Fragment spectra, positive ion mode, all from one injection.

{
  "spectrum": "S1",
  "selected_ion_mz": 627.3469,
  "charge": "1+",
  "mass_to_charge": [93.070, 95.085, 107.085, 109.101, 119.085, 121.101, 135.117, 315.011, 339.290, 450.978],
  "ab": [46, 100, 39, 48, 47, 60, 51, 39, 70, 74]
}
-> By mass alone: 135.117 C10H15+, 121.101 C9H13+, 119.085 C9H11+, 109.101 C8H13+, 107.085 C8H11+, 95.085 C7H11+, 93.070 C7H9+. RT = 48.4 min

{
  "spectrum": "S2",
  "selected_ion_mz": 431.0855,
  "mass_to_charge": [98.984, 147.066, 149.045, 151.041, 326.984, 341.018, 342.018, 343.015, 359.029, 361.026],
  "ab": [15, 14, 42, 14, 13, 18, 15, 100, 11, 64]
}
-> Reads as metal adduct ion. Estimated probability 0.54. RT = 50.5 min

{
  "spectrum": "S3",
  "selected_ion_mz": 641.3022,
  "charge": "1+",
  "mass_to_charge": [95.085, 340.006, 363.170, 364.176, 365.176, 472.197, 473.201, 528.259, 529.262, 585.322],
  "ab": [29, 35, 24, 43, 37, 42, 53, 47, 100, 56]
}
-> By mass alone: 95.085 C7H11+. RT = 54.0 min

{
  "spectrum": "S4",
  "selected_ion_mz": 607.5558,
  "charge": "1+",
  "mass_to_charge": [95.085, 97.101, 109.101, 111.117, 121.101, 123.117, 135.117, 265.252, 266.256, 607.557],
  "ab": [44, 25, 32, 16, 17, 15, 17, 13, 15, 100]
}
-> Ion formula probably C39H73O4+. The selected precursor is its M+2 isotope peak. Estimated probability 0.62. RT = 52.3 min

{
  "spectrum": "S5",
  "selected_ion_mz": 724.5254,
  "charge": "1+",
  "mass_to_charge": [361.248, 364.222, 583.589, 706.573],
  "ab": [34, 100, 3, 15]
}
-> Ion formula C41H75NO7P+; adduct and structure open. A better scan would help confirm this. RT = 55.1 min

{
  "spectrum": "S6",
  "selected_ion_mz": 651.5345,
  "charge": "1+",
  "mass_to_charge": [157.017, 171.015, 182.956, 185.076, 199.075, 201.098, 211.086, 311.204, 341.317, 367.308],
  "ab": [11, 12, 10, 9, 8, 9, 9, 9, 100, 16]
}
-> Ion formula C43H71O4+; adduct and structure open. A better scan would help confirm this. RT = 48.5 min

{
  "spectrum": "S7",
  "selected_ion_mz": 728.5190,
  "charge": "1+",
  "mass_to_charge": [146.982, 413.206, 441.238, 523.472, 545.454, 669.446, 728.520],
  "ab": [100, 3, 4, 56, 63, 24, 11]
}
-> C38H76NNaO8P+; most likely C38H76NO8P as [M+Na]+. No structure assigned. Class: Glycerophospholipids. Estimated probability 0.90. RT = 51.8 min.
Peak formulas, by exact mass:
  m/z 728.520 C38H76NNaO8P+ precursor
  m/z 669.446 C35H67NaO8P+
  m/z 146.982 C2H5NaO4P+

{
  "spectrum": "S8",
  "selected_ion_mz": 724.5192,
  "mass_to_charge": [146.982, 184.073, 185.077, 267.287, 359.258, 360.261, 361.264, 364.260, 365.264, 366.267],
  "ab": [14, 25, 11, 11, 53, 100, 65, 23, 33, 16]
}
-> Ion formula probably C41H73NO7P+. The selected precursor is its M+2 isotope peak. Estimated probability 0.83. RT = 53.3 min

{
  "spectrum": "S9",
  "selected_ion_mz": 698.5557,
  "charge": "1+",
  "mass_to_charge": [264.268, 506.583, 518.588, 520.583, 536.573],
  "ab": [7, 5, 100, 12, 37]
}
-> Ion formula C40H76NO8+; adduct and structure open. A better scan would help confirm this. Much of the strong signal is not assigned to this ion. RT = 50.9 min

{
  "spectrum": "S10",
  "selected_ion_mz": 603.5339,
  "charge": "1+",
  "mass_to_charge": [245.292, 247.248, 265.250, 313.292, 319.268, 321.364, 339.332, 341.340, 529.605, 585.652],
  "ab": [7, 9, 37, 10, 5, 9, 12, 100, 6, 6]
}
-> Ion formula probably C39H71O4+. Estimated probability 0.79. RT = 50.5 min.
Peak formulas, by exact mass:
  m/z 341.340 C22H45O2+

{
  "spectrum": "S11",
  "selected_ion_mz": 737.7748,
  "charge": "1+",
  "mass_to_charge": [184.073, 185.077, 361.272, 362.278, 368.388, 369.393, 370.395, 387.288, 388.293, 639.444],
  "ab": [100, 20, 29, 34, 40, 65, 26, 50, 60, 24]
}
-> Possibly a dimer of the ion at 369.393. RT = 54.2 min

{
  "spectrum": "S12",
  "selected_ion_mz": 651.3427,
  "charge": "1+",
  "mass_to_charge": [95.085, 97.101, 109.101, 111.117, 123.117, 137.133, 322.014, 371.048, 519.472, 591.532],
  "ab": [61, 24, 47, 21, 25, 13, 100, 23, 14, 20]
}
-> By mass alone: 137.133 C10H17+, 123.117 C9H15+, 111.117 C8H15+, 109.101 C8H13+, 97.101 C7H13+, 95.085 C7H11+. RT = 51.6 min

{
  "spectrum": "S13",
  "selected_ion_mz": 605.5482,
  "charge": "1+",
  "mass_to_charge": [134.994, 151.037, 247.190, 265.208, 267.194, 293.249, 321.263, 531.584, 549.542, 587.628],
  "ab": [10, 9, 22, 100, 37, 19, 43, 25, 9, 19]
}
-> Ion formula C39H73O4+; adduct and structure open. A better scan would help confirm this. RT = 52.0 min

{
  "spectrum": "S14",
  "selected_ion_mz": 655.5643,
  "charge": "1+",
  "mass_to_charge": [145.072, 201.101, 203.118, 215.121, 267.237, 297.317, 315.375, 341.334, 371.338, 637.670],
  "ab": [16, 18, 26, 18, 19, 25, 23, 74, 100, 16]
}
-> Ion formula C43H75O4+; adduct and structure open. A better scan would help confirm this. Much of the strong signal is not assigned to this ion. RT = 52.2 min

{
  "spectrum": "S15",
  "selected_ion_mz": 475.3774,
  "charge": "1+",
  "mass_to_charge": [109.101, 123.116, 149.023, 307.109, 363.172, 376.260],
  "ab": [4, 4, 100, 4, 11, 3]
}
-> C30H51O4+; most likely C30H50O4 as [M+H]+. No structure assigned. Estimated probability 0.95. RT = 50.6 min.
Structure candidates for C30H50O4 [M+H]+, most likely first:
  Diundecyl phthalate, CCCCCCCCCCCOC(=O)c1ccccc1C(=O)OCCCCCCCCCCC: 30%
  bis(9-methyldecyl) benzene-1,2-dicarboxylate, CC(C)CCCCCCCCOC(=O)c1ccccc1C(=O)OCCCCCCCCC(C)C: 11%
  2-docosoxycarbonylbenzoic acid, CCCCCCCCCCCCCCCCCCCCCCOC(=O)c1ccccc1C(=O)O: 8%
  1-O-decyl 2-O-dodecyl benzene-1,2-dicarboxylate, CCCCCCCCCCCCOC(=O)c1ccccc1C(=O)OCCCCCCCCCC: 5%
  diundecan-2-yl benzene-1,2-dicarboxylate, CCCCCCCCCC(C)OC(=O)c1ccccc1C(=O)OC(C)CCCCCCCCC: 4%
  not listed: 42%
Peak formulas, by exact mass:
  m/z 149.023 C8H5O3+

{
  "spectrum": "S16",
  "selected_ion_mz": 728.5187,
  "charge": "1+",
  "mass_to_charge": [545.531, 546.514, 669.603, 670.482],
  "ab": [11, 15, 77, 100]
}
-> Ion formula C38H76NNaO8P+; adduct and structure open. A better scan would help confirm this. RT = 51.5 min

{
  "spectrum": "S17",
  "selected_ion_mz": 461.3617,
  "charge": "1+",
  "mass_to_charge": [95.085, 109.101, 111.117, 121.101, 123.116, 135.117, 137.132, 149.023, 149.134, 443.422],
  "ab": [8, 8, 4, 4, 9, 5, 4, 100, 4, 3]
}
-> C29H49O4+; most likely C29H48O4 as [M+H]+. No structure assigned. Class: Benzene and substituted derivatives. Estimated probability 0.88. RT = 53.8 min.
Structure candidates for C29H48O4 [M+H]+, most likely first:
  1-O-decyl 2-O-undecyl benzene-1,2-dicarboxylate, CCCCCCCCCCCOC(=O)c1ccccc1C(=O)OCCCCCCCCCC: 19%
  2-henicosoxycarbonylbenzoic acid, CCCCCCCCCCCCCCCCCCCCCOC(=O)c1ccccc1C(=O)O: 7%
  1-O-decyl 2-O-(9-methyldecyl) benzene-1,2-dicarboxylate, CCCCCCCCCCOC(=O)c1ccccc1C(=O)OCCCCCCCCC(C)C: 3%
  not listed: 71%
Peak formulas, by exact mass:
  m/z 149.023 C8H5O3+
  m/z 137.132 C10H17+
  m/z 135.117 C10H15+
  m/z 123.116 C9H15+
  m/z 121.101 C9H13+
  m/z 109.101 C8H13+
  m/z 95.085 C7H11+

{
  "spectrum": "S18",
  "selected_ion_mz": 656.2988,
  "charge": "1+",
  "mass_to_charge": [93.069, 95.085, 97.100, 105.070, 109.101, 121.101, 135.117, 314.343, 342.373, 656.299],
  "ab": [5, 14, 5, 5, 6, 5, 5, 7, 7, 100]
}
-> By mass alone: 135.117 C10H15+, 121.101 C9H13+, 109.101 C8H13+, 105.070 C8H9+, 95.085 C7H11+, 93.069 C7H9+. RT = 51.7 min

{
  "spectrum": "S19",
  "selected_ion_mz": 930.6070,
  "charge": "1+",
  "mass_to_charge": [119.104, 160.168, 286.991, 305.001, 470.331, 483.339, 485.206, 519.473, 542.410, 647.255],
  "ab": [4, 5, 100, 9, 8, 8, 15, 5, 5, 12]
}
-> Ion formula probably C49H89NO13P+. A better scan would help confirm this. Estimated probability 0.72. RT = 49.9 min.
Peak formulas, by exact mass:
  m/z 485.206 C26H31NO8+•
  m/z 470.331 C22H48NO9+
  m/z 286.991 C9H5NO10+•

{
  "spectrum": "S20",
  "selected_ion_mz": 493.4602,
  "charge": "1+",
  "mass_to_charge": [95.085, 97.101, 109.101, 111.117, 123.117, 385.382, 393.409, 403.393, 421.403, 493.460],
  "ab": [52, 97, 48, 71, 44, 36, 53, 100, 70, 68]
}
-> Tentative formulas, best first: C32H61O3+ (score 0.89, explains 95%). Assuming C32H61O3+: fragments: 421.403 C28H53O2+, 403.393 C28H51O+, 393.409 C27H53O+, 123.117 C9H15+, 111.117 C8H15+, 109.101 C8H13+, 97.101 C7H13+, 95.085 C7H11+. RT = 51.2 min

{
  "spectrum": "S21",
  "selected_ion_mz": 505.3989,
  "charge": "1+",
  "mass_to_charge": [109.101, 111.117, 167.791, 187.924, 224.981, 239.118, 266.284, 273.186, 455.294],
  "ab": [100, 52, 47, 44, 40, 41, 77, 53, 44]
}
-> Ion formula probably C30H53N2O4+. Estimated probability 0.71. RT = 52.1 min.
Peak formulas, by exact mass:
  m/z 266.284 C18H36N+
  m/z 239.118 C15H15N2O+
  m/z 111.117 C8H15+
  m/z 109.101 C8H13+

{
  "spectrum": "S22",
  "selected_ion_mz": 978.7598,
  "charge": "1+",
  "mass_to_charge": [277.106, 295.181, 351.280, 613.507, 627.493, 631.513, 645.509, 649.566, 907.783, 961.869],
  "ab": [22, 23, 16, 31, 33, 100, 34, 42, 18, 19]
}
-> Ion formula probably C57H104NO11+. A better scan would help confirm this. Estimated probability 0.75. RT = 49.3 min.
Peak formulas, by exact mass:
  m/z 649.566 C40H75NO5+•
  m/z 645.509 C40H69O6+
  m/z 631.513 C36H71O8+
  m/z 613.507 C39H67NO4+•
  m/z 277.106 C15H17O5+

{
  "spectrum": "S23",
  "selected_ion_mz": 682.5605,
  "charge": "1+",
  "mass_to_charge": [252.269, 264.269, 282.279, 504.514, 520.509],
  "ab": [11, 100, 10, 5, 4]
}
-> Probably HexCer 34:1;O2, C40H77NO8, as [M+H-H2O]+. Estimated probability 0.81. RT = 52.3 min.
Peak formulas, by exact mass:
  m/z 520.509 C34H66NO2+
  m/z 504.514 C34H66NO+
  m/z 282.279 C18H36NO+
  m/z 264.269 C18H34N+
  m/z 252.269 C17H34N+

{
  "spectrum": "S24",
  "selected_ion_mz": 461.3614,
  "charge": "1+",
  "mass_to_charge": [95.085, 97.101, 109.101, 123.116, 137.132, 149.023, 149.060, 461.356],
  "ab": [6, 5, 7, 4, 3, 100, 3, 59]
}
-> Tentative formulas, best first: C29H49O4+ (score 0.88, explains 66%). Assuming C29H49O4+: assigned ions: 149.023 C8H5O3+, 109.101 C8H13+, 97.101 C7H13+, 95.085 C7H11+. RT = 51.4 min

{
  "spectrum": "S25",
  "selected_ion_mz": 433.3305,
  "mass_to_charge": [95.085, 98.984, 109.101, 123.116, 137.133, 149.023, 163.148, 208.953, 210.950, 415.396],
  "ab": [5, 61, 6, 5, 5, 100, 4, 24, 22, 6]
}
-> Ion formula probably C27H45O4+. RT = 48.3 min

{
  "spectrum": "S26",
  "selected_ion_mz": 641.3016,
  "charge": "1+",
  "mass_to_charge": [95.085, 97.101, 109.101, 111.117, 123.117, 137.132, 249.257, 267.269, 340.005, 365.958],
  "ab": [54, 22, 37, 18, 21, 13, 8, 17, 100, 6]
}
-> By mass alone: 137.132 C10H17+, 123.117 C9H15+, 111.117 C8H15+, 109.101 C8H13+, 97.101 C7H13+, 95.085 C7H11+. RT = 52.9 min

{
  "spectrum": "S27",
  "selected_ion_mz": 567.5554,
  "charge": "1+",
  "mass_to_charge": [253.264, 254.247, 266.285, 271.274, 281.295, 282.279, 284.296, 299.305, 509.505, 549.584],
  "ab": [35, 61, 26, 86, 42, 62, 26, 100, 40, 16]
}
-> Reads as inorganic or metal-containing ion. A better scan would help confirm this. Estimated probability 0.78. RT = 54.1 min

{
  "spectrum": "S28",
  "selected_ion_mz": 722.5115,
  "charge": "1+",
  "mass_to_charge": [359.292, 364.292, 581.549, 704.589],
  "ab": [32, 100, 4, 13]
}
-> Ion formula C41H73NO7P+; adduct and structure open. A better scan would help confirm this. RT = 53.2 min

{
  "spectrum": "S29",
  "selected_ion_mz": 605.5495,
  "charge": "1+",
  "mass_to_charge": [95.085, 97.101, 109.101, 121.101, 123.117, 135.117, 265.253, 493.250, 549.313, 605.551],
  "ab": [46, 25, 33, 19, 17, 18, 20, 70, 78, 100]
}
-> Ion formula probably C39H73O4+. Estimated probability 0.59. RT = 53.0 min.
Peak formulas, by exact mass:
  m/z 605.551 C39H73O4+ precursor
  m/z 265.253 C18H33O+
  m/z 135.117 C10H15+
  m/z 123.117 C9H15+
  m/z 121.101 C9H13+
  m/z 109.101 C8H13+
  m/z 97.101 C7H13+
  m/z 95.085 C7H11+

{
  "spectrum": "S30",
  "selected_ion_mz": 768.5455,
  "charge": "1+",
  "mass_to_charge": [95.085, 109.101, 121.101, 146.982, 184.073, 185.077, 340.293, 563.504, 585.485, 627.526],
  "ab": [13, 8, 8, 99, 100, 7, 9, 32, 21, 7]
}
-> Ion formula probably C43H77NO8P+. The selected precursor is its M+2 isotope peak. Estimated probability 0.77. RT = 54.0 min

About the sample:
Source: Homo sapiens
Acquired on: LTQ Orbitrap Velos
Preparation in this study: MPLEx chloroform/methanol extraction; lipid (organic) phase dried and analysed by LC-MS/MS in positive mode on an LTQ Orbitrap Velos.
This injection: material: Calu-3 2B4 cells; time: 18 hours; method: lipidomics, positive mode; treatment: MERS-CoV delta4b mutant infection
Study: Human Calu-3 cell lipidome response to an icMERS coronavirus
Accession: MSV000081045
